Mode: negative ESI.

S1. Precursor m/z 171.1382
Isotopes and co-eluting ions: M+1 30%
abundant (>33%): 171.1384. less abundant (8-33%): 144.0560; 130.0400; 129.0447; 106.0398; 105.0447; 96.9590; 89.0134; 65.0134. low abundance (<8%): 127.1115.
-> Fragments with one fitting formula: 127.1115 C8H15O-. It comes off at 26 s. Collision energy 35.

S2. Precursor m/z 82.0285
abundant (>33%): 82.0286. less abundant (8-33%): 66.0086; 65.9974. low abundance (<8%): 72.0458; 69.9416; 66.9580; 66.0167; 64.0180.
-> Mass differences fit H2O to 64.0180. Fragments with one fitting formula: 64.0180 C4H2N-. The spectrum may be mixed. It comes off at 27 s. Collision energy 35.

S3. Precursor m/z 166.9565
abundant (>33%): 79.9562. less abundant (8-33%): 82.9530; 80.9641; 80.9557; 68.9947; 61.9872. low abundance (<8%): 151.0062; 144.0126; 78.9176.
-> Reads as inorganic or metal-containing ion. It comes off at 39 s. Collision energy 35.

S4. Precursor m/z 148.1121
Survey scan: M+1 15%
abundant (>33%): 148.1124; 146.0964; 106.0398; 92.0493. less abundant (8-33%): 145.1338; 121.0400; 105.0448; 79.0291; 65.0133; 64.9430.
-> Mass differences fit C4H8 to 92.0493. Fragments with one fitting formula: 146.0964 C10H12N-, 92.0493 C6H6N-. It comes off at 43 s. Collision energy 35.

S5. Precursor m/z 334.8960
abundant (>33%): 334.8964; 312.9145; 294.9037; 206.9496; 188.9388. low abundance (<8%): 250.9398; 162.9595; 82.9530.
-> Reads as inorganic or metal-containing ion. It comes off at 56 s. Collision energy 35.

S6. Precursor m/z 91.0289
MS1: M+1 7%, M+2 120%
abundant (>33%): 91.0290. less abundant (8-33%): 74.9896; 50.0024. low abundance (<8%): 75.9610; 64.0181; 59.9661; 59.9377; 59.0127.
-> Mass differences fit HCN to 64.0181. Fragments with one fitting formula: 64.0181 C4H2N-. It comes off at 64 s. Collision energy 35.

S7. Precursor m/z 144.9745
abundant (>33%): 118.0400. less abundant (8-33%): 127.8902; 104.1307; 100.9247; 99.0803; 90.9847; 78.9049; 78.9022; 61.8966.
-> Unassigned. It comes off at 77 s. Collision energy 35.

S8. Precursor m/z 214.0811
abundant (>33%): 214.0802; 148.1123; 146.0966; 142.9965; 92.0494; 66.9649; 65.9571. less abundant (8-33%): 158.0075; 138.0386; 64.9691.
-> Unknown. The spectrum may be mixed. It comes off at 82 s. Collision energy 35.

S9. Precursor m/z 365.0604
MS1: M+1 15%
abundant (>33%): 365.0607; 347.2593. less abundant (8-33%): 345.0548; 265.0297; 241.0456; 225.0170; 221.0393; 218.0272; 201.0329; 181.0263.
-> Not annotated. It comes off at 86 s. Collision energy 35.

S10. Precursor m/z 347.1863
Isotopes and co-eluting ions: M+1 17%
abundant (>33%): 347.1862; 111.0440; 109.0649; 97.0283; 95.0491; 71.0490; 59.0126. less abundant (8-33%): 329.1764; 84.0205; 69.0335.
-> Fragments with one fitting formula: 111.0440 C6H7O2-, 109.0649 C7H9O-, 97.0283 C5H5O2-, 95.0491 C6H7O-. It comes off at 87 s. Collision energy 35.

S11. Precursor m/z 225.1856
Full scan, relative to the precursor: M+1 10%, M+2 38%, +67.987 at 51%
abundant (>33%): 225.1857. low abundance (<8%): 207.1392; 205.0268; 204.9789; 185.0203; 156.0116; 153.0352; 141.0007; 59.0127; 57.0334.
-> Fragments with one fitting formula: 59.0127 C2H3O2-, 57.0334 C3H5O-. It comes off at 88 s. Collision energy 35.

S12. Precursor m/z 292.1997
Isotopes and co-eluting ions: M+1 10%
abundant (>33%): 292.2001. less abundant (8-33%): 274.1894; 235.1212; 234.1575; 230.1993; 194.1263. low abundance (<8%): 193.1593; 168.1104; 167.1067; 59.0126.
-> Fragments with one fitting formula: 167.1067 C10H15O2-, 59.0126 C2H3O2-. It comes off at 89 s. Collision energy 35.

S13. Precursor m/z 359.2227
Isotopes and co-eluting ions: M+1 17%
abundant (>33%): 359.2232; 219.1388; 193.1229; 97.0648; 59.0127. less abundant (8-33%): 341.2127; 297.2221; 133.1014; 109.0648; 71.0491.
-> Fragments with one fitting formula: 133.1014 C10H13-, 109.0648 C7H9O-, 97.0648 C6H9O-, 59.0127 C2H3O2-. It comes off at 91 s. Collision energy 35.

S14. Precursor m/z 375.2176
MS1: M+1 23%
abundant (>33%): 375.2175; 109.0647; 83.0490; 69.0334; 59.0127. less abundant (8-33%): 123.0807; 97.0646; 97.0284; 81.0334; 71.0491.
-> Fragments with one fitting formula: 123.0807 C8H11O-, 109.0647 C7H9O-, 97.0284 C5H5O2-, 59.0127 C2H3O2-. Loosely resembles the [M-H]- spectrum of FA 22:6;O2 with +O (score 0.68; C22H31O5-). It comes off at 93 s. Collision energy 35.

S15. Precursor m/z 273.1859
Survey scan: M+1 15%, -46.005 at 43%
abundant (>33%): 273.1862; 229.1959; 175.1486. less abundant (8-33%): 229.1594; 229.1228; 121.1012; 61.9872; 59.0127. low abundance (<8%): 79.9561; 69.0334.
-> Fragments with one fitting formula: 121.1012 C9H13-, 59.0127 C2H3O2-. It comes off at 94 s. Collision energy 35.

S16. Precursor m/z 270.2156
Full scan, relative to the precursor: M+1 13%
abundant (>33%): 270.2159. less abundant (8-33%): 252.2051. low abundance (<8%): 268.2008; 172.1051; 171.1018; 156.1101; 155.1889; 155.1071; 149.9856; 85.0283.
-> Ion formula C16H29O3-; adduct and structure open. What was isolated is the M+1 isotope of that ion. It comes off at 95 s. Collision energy 35.

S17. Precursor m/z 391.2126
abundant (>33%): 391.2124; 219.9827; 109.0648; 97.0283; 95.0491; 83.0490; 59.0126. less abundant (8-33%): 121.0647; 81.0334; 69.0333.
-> Fragments with one fitting formula: 121.0647 C8H9O-, 109.0648 C7H9O-, 97.0283 C5H5O2-, 95.0491 C6H7O-, 59.0126 C2H3O2-. It comes off at 96 s. Collision energy 35.

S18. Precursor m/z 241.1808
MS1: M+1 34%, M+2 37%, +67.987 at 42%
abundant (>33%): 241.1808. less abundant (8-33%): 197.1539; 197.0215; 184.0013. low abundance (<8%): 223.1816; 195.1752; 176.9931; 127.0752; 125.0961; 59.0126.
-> Fragments with one fitting formula: 127.0752 C7H11O2-, 125.0961 C8H13O-. It comes off at 97 s. Collision energy 35.

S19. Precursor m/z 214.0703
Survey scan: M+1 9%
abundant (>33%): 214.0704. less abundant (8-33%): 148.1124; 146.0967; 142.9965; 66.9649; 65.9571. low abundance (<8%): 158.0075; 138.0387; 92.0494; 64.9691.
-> Fragments with one fitting formula: 92.0494 C6H6N-. It comes off at 104 s. Collision energy 35.

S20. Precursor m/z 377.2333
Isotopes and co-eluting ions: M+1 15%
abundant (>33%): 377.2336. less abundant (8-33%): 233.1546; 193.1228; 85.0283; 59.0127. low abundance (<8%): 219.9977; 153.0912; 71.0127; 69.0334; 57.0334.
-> Fragments with one fitting formula: 153.0912 C9H13O2-, 85.0283 C4H5O2-, 71.0127 C3H3O2-, 59.0127 C2H3O2-, 57.0334 C3H5O-. It comes off at 107 s. Collision energy 35.

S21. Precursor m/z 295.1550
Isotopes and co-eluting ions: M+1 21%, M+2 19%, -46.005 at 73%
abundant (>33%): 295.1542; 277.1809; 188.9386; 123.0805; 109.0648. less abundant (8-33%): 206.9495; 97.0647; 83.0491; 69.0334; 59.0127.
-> Fragments with one fitting formula: 123.0805 C8H11O-, 109.0648 C7H9O-, 97.0647 C6H9O-, 59.0127 C2H3O2-. It comes off at 108 s. Collision energy 35.

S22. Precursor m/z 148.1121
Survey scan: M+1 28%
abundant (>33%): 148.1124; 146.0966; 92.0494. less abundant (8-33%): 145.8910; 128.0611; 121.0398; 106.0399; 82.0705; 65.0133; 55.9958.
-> Mass differences fit C4H8 to 92.0494. Ion C10H14N-, likely [M-H]- of C10H15N; structure open. It comes off at 113 s. Collision energy 35.

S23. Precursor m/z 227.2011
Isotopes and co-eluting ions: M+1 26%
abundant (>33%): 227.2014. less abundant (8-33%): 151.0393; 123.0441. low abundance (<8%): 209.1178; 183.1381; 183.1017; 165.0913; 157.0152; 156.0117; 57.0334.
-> Fragments with one fitting formula: 57.0334 C3H5O-. It comes off at 113 s. Collision energy 35.

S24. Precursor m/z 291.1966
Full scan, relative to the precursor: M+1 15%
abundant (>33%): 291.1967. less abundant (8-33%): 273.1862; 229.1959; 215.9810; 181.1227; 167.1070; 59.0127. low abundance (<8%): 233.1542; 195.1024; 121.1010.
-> Fragments with one fitting formula: 121.1010 C9H13-, 59.0127 C2H3O2-. It comes off at 114 s. Collision energy 35.

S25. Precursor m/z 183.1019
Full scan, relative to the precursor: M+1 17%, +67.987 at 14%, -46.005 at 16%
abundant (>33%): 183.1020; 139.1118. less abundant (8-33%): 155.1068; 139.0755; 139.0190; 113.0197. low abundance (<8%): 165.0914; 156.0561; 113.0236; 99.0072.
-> Mass differences fit CO to 155.1068, CO2 to 139.1118. Best ion formula, uncertain: C10H15O3-. It comes off at 114 s. Collision energy 35.

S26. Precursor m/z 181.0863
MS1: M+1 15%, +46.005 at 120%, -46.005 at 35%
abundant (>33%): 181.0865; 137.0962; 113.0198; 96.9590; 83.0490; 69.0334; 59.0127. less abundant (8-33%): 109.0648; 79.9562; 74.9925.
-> Mass differences fit CO2 to 137.0962. Assigned ions: 137.0962 C9H13O-, 69.0334 C4H5O-. Best ion formula, uncertain: C10H13O3-. It comes off at 121 s. Collision energy 35.

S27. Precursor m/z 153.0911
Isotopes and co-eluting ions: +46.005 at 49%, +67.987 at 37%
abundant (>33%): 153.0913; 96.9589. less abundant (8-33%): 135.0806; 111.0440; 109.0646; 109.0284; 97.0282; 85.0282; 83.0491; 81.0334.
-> Mass differences fit C3H6 to 111.0440, C4H8 to 97.0282, C5H8 to 85.0282. Assigned ions: 135.0806 C9H11O-, 111.0440 C6H7O2-, 109.0646 C7H9O-, 109.0284 C6H5O2-, 83.0491 C5H7O-, 81.0334 C5H5O-. Best ion formula, uncertain: C9H13O2-. It comes off at 122 s. Collision energy 35.

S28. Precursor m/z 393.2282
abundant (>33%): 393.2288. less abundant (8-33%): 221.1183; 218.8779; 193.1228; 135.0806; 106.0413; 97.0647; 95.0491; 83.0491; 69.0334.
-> Fragments with one fitting formula: 135.0806 C9H11O-, 97.0647 C6H9O-, 95.0491 C6H7O-. It comes off at 122 s. Collision energy 35.

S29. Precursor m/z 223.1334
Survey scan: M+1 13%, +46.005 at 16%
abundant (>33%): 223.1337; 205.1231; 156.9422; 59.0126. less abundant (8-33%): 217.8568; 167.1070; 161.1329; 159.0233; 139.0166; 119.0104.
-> Unassigned. It comes off at 123 s. Collision energy 35.

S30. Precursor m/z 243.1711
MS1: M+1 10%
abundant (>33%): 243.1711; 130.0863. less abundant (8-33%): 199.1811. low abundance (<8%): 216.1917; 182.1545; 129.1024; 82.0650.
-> Fragments with one fitting formula: 130.0863 C6H12NO2-, 129.1024 C6H13N2O-. It comes off at 124 s. Collision energy 35.

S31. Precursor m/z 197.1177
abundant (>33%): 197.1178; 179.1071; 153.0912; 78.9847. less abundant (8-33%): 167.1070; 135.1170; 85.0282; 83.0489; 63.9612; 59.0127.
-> Fragments with one fitting formula: 153.0912 C9H13O2-, 135.1170 C10H15-, 85.0282 C4H5O2-, 59.0127 C2H3O2-. It comes off at 132 s. Collision energy 35.

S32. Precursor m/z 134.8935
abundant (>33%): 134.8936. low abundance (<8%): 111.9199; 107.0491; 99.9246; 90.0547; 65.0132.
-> No confident match or formula. It comes off at 136 s. Collision energy 35.

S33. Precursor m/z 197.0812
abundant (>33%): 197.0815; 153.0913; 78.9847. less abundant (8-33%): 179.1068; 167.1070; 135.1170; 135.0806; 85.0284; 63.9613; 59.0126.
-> Peaks explained: 153.0913 C9H13O2-, 135.0806 C9H11O-, 85.0284 C4H5O2-, 59.0126 C2H3O2-. Best ion formula, uncertain: C10H13O4-. The spectrum may be mixed. It comes off at 137 s. Collision energy 35.

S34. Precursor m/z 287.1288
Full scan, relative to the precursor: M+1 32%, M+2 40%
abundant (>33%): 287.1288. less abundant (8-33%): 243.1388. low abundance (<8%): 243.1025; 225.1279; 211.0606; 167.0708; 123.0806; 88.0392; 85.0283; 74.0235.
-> Fragments with one fitting formula: 123.0806 C8H11O-, 85.0283 C4H5O2-, 74.0235 C2H4NO2-. It comes off at 139 s. Collision energy 35.

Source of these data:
Mass spectrometer: Q Exactive
Time: 24 hours
Dose: 90 nM
Method: HILIC negative mode DDA
Material: marine particulate matter on filter
Latitude and longitude as deposited: 48.15 N, 123.01 W
Setting: Puget Sound seawater, 8 m depth, summer
Treatment: 13C7,15N-labelled homarine
Dataset: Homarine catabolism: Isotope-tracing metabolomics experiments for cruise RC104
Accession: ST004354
